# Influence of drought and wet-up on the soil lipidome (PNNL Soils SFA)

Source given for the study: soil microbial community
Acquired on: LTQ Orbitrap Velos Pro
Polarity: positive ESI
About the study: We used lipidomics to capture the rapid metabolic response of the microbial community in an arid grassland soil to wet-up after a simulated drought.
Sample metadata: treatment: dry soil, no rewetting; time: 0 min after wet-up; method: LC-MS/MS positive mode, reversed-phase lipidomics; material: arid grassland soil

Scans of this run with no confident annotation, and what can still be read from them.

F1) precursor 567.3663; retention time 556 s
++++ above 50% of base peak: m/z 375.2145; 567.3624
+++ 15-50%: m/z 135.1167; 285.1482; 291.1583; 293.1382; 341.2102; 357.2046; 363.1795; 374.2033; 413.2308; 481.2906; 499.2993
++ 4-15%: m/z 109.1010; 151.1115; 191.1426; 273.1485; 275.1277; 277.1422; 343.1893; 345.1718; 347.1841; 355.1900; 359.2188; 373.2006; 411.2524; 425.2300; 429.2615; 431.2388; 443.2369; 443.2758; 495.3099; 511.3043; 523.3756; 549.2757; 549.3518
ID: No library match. No formula scored well. Fragments with one fitting formula: 151.1115 C10H15O+, 135.1167 C10H15+, 109.1010 C8H13+.

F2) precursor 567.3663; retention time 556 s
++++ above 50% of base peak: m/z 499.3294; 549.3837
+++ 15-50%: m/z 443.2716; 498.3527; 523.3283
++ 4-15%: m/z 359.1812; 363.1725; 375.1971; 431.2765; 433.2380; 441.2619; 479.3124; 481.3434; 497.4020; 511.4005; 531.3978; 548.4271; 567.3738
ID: Best ion formula, uncertain: C35H51O6+. This scan alone may not settle the call. Some main peaks are unassigned, so the spectrum may be mixed.

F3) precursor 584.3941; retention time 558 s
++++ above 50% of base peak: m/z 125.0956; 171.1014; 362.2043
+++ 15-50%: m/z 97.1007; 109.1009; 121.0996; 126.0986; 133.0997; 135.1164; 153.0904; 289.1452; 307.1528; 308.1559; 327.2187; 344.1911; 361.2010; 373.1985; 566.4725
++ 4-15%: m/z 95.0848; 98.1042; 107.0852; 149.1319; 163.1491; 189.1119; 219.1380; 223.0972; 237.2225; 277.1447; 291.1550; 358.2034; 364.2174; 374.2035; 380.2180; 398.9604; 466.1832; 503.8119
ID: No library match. No formula scored well. Fragments with one fitting formula: 171.1014 C9H15O3+, 149.1319 C11H17+, 135.1164 C10H15+, 109.1009 C8H13+, 107.0852 C8H11+, 97.1007 C7H13+, 95.0848 C7H11+.
